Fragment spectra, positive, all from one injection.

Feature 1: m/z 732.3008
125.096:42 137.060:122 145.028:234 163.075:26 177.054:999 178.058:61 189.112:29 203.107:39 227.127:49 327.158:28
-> Tentatively COc1cc(C=CC(=O)OCC(Cc2ccc(O)c(OC)c2)C(COC(=O)C=Cc2ccc(O)c(OC)c2)Cc2ccc(O)c(OC)c2)ccc1O (C40H42O12, [M+NH4]+). Class: Dibenzylbutane lignans. (p = 0.62). Retention time: 5.8 min.
Ranked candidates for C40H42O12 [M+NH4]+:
COc1cc(C=CC(=O)OCC(Cc2ccc(O)c(OC)c2)C(COC(=O)C=Cc2ccc(O)c(OC)c2)Cc2ccc(O)c(OC)c2)ccc1O (0.62)
COc1ccc(C=CC(=O)OCC(Cc2ccc(O)c(OC)c2)C(COC(=O)C=Cc2ccc(O)c(OC)c2)Cc2ccc(O)c(OC)c2)cc1O (0.07)
not listed (0.31)
Assigned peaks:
137.060 C8H9O2+
145.028 C9H5O2+
177.054 C10H9O3+
227.127 C12H19O4+

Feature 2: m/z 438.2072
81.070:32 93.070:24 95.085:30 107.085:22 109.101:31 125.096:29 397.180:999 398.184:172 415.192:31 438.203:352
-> Ranked ion formulas (unconfirmed): C17H32N3O10+ (85% of fragment height); C29H28NO3+ (82% of fragment height). Retention time: 5.8 min.

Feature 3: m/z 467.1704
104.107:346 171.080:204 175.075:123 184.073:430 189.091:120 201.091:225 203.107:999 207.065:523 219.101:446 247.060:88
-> By mass alone: 104.107 C5H14NO+. Possible markers: 104.107 (choline). Retention time: 5.8 min.

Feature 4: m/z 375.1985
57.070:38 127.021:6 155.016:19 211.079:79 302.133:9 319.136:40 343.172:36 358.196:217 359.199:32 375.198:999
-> C22H31O3S+; most likely C22H30O3S as [M+H]+. No structure assigned. Class: Benzene and substituted derivatives. (p = 0.76). Retention time: 5.8 min.
Ranked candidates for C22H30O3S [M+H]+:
Cc1cc(O)c(C(C)(C)C)cc1S(=O)c1cc(C(C)(C)C)c(O)cc1C (0.36)
Cc1cc(S(=O)c2cc(C)c(O)c(C(C)(C)C)c2)cc(C(C)(C)C)c1O (0.18)
not listed (0.46)
Assigned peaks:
57.070 C4H9+
155.016 C7H7O2S+
211.079 C11H15O2S+
319.136 C18H23O3S+ (C4H8 lost)
343.172 C21H27O2S+ (CH4O lost)
358.196 C22H30O2S+•
375.198 precursor

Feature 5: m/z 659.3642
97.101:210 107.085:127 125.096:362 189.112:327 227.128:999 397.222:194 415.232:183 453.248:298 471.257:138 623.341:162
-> Mass differences fit 2 H2O to 623.341. Ranked ion formulas (unconfirmed): C33H55O13+ (96% of fragment height). Top candidate: [M+H]+ of C33H54O13. Assuming C33H55O13+: assigned ions: 623.341 C33H51O11+, 471.257 C24H39O9+, 453.248 C24H37O8+, 415.232 C21H35O8+, 397.222 C21H33O7+, 227.128 C12H19O4+, 189.112 C9H17O4+, 107.085 C8H11+, 97.101 C7H13+. Retention time: 5.8 min.

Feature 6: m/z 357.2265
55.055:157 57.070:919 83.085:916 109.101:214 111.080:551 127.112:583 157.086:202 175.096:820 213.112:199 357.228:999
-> Tentative composition C19H33O6+. (p = 0.69). Retention time: 5.9 min.
Assigned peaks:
55.055 C4H7+
57.070 C4H9+
83.085 C6H11+
109.101 C8H13+
111.080 C7H11O+
127.112 C8H15O+
157.086 C8H13O3+
175.096 C8H15O4+
213.112 C11H17O4+
357.228 precursor

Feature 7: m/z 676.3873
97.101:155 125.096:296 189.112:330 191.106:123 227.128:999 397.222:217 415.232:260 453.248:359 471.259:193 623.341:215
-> By mass alone: 97.101 C7H13+. Ranked ion formulas (unconfirmed): C33H58NO13+ (97% of fragment height). Retention time: 5.8 min.

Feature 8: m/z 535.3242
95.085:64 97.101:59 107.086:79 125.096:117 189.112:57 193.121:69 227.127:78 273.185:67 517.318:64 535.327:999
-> By mass alone: 107.086 C8H11+, 97.101 C7H13+, 95.085 C7H11+. Ranked ion formulas (unconfirmed): C28H48NaO8+ (95% of fragment height); C30H47O8+ (90% of fragment height). Retention time: 5.8 min.

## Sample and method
Source given for the study: built environment
Mass spectrometer: Q Exactive
Study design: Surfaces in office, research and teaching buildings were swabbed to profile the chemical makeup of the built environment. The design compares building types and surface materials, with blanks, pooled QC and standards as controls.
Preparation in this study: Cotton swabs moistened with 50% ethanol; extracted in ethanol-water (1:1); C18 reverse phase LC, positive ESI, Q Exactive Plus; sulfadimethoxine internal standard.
Material: cloth surface swab
Surface location: couch
Extract: 50% ethanol
Setting: office building
Method: C18 positive ESI Q Exactive Plus
Project: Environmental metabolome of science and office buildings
